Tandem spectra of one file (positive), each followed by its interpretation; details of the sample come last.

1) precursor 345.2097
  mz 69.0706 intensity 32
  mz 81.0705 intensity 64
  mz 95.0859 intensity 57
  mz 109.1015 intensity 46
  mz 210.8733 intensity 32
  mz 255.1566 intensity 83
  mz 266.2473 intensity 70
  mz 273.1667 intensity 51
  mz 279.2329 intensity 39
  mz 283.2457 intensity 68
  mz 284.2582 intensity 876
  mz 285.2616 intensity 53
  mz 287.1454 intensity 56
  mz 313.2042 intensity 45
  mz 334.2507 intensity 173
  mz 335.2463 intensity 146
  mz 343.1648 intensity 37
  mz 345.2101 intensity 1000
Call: By mass alone: 109.1015 C8H13+, 95.0859 C7H11+, 81.0705 C6H9+. No confident formula. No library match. RT = 1976 s

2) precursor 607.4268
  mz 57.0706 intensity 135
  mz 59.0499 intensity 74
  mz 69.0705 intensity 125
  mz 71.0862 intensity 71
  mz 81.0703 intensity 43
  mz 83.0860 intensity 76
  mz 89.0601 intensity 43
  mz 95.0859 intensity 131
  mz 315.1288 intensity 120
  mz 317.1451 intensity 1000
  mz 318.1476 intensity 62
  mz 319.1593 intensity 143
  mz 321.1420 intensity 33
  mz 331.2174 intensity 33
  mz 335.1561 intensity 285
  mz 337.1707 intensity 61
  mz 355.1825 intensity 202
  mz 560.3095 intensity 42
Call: By mass alone: 95.0859 C7H11+, 83.0860 C6H11+, 71.0862 C5H11+, 69.0705 C5H9+. No confident formula. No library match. RT = 1979 s

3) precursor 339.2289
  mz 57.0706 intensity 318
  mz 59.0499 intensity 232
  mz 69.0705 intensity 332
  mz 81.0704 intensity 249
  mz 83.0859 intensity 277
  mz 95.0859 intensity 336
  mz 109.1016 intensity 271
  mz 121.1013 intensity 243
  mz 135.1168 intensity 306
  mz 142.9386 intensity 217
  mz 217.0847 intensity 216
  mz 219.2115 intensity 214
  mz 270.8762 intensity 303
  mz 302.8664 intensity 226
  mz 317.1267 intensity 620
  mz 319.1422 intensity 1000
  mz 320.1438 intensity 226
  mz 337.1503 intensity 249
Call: Composition C21H32NaO2+; not identified further. Another ion of the same compound would help confirm this. RT = 1962 s.
Annotated peaks: 57.0706: C4H9+; 59.0499: C3H7O+; 69.0705: C5H9+; 81.0704: C6H9+; 83.0859: C6H11+; 95.0859: C7H11+; 109.1016: C8H13+; 121.1013: C9H13+; 135.1168: C10H15+; 219.2115: C16H27+

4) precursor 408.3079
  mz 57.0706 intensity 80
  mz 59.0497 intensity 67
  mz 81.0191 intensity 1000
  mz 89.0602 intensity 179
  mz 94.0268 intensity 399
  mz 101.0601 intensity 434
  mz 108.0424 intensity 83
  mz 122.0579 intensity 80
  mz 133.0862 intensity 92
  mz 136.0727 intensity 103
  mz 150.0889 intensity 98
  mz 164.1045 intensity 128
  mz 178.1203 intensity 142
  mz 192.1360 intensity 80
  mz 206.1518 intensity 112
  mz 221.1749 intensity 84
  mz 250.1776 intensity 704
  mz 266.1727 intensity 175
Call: By mass alone: 133.0862 C6H13O3+, 101.0601 C5H9O2+, 89.0602 C4H9O2+, 59.0497 C3H7O+, 57.0706 C4H9+. No confident formula. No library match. RT = 1959 s

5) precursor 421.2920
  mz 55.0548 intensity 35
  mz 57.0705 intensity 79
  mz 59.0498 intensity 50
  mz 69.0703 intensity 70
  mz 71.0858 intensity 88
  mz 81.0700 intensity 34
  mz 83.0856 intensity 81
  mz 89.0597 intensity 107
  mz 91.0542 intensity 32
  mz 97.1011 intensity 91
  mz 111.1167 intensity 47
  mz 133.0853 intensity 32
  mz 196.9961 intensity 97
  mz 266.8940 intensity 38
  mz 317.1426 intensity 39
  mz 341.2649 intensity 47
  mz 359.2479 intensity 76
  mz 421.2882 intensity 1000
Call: By mass alone: 111.1167 C8H15+, 97.1011 C7H13+, 91.0542 C7H7+, 89.0597 C4H9O2+, 83.0856 C6H11+, 81.0700 C6H9+, 71.0858 C5H11+, 69.0703 C5H9+, 59.0498 C3H7O+, 57.0705 C4H9+, 55.0548 C4H7+. No confident formula. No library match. RT = 1961 s

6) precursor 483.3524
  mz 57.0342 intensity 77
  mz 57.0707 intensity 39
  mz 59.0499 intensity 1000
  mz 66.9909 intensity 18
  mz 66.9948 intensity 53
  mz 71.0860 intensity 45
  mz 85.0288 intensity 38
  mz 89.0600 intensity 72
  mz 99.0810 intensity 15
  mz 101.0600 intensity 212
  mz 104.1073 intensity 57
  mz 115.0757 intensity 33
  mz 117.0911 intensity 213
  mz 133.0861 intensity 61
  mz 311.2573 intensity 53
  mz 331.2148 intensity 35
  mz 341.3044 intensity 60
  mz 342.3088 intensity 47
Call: Likely PPG (8), CC(O)COC(C)COC(C)COC(C)COC(C)COC(C)COC(C)COC(C)CO or a close isomer (C24H50O9, [M+H]+). Class: Organooxygen compounds. RT = 1970 s.
Annotated peaks: 57.0342: C3H5O+; 59.0499: C3H7O+; 71.0860: C5H11+; 89.0600: C4H9O2+; 101.0600: C5H9O2+; 117.0911: C6H13O2+; 133.0861: C6H13O3+
Possible structures for C24H50O9 [M+H]+ (probability): PPG (8), CC(O)COC(C)COC(C)COC(C)COC(C)COC(C)COC(C)COC(C)CO (21%); CC(O)COC(C)COC(C)COC(C)COCC(C)OCC(C)OCC(C)OCC(C)O (13%); not listed (66%)

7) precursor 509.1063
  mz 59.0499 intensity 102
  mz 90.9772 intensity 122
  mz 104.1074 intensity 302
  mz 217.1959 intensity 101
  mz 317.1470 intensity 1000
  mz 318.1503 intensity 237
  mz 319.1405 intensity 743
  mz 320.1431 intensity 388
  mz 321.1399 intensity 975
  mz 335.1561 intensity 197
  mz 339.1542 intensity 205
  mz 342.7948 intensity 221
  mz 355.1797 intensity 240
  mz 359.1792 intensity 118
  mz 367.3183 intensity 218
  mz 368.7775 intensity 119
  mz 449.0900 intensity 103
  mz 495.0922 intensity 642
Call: By mass alone: 104.1074 C5H14NO+. No confident formula. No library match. RT = 1966 s

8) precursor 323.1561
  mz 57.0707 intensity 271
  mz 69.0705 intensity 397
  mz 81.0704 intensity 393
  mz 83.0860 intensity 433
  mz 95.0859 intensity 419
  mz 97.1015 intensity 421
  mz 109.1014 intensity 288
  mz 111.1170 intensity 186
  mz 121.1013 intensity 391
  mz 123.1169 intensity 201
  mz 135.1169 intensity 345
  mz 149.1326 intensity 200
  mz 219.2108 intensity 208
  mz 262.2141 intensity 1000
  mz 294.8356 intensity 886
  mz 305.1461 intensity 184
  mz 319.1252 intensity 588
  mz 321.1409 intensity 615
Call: Precursor loses H2O to 305.1461. By mass alone: 135.1169 C10H15+, 123.1169 C9H15+, 121.1013 C9H13+, 111.1170 C8H15+, 109.1014 C8H13+, 97.1015 C7H13+, 95.0859 C7H11+, 83.0860 C6H11+, 81.0704 C6H9+, 69.0705 C5H9+. No confident formula. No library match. RT = 1974 s

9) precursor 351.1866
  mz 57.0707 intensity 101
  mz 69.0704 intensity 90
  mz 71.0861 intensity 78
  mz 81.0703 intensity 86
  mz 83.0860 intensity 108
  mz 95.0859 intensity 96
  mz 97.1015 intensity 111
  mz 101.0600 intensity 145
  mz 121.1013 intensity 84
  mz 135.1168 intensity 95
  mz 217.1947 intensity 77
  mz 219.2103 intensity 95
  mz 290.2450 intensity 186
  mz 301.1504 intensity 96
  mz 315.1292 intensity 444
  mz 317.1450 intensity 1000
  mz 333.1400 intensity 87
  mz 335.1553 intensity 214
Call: By mass alone: 135.1168 C10H15+, 121.1013 C9H13+, 101.0600 C5H9O2+, 97.1015 C7H13+, 95.0859 C7H11+, 83.0860 C6H11+, 81.0703 C6H9+, 71.0861 C5H11+, 69.0704 C5H9+. No confident formula. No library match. RT = 1963 s

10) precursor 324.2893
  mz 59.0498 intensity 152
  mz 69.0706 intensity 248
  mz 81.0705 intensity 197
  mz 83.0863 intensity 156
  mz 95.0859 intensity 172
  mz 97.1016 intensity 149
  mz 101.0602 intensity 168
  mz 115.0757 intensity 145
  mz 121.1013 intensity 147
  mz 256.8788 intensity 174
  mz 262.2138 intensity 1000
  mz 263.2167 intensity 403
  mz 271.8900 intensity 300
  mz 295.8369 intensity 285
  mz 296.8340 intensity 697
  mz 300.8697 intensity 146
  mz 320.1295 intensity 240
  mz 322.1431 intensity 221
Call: Best ion formula, uncertain: C20H38NO2+. Much of the strong signal is not assigned to this ion. RT = 1975 s

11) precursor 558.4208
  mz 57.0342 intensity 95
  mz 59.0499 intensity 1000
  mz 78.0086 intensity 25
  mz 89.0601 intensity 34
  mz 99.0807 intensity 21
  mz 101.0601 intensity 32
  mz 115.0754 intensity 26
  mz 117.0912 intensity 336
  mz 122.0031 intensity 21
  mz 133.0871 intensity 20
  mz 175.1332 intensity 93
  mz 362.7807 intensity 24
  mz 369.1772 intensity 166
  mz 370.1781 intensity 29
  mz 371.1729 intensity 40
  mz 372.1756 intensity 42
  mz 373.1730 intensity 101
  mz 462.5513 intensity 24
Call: Tentatively PPG (9), CC(O)COC(C)COC(C)COC(C)COC(C)COC(C)COC(C)COC(C)COC(C)CO (C27H56O10, [M+NH4]+). Class: Organooxygen compounds. RT = 1979 s.
Annotated peaks: 57.0342: C3H5O+; 59.0499: C3H7O+; 117.0912: C6H13O2+; 175.1332: C9H19O3+
Possible structures for C27H56O10 [M+NH4]+ (probability): PPG (9), CC(O)COC(C)COC(C)COC(C)COC(C)COC(C)COC(C)COC(C)COC(C)CO (57%); not listed (43%)

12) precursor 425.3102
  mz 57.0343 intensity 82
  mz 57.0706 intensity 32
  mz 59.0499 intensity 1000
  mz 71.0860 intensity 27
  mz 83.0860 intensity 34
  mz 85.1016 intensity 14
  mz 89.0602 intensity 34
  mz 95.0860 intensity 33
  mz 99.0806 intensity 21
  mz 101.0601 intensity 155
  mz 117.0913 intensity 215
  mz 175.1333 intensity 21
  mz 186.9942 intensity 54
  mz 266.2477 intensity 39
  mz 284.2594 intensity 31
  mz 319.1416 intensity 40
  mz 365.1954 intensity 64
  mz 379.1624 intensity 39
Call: Likely PPG (7), CC(O)COC(C)COC(C)COC(C)COC(C)COC(C)COC(C)CO (C21H44O8, [M+H]+). Class: Organooxygen compounds. RT = 1964 s.
Annotated peaks: 57.0343: C3H5O+; 59.0499: C3H7O+; 101.0601: C5H9O2+; 117.0913: C6H13O2+
Possible structures for C21H44O8 [M+H]+ (probability): PPG (7), CC(O)COC(C)COC(C)COC(C)COC(C)COC(C)COC(C)CO (71%); not listed (29%)

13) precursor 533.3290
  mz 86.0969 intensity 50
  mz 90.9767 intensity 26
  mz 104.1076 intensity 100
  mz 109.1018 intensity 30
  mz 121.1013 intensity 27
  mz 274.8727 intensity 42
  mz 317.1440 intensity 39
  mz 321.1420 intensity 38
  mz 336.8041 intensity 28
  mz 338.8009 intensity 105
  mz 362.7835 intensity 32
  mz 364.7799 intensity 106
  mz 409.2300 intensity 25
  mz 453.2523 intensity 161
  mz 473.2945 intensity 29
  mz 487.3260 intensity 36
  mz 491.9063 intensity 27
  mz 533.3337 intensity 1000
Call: Precursor loses CH2O2 to 487.3260. By mass alone: 121.1013 C9H13+, 109.1018 C8H13+, 104.1076 C5H14NO+, 86.0969 C5H12N+. No confident formula. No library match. RT = 1966 s

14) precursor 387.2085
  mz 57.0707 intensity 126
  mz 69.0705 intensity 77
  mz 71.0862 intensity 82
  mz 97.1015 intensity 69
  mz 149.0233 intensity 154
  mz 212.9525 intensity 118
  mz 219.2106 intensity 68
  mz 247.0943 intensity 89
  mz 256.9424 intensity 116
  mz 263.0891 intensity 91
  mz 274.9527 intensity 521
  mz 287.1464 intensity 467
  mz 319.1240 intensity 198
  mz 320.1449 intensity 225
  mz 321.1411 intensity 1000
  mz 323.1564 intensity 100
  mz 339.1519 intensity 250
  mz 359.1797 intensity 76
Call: By mass alone: 149.0233 C8H5O3+, 97.1015 C7H13+, 71.0862 C5H11+, 69.0705 C5H9+. No confident formula. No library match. RT = 1968 s

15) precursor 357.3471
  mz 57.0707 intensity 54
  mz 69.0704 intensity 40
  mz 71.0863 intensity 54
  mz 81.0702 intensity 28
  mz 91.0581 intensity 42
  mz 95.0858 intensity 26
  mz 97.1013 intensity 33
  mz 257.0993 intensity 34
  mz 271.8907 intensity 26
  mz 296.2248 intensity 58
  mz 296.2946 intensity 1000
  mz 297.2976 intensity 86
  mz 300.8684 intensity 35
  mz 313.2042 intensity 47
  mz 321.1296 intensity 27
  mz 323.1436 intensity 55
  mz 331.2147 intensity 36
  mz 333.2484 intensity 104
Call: Best ion formula, uncertain: C21H45N2O2+. RT = 1959 s

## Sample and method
Organism: Bathymodiolus brooksi
Acquired on: Q Exactive
Study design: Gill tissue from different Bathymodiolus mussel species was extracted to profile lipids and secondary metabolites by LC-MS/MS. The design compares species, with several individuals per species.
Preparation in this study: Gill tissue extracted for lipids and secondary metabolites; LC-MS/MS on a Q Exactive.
Material: gill tissue
Project: Bathymodiolus comp
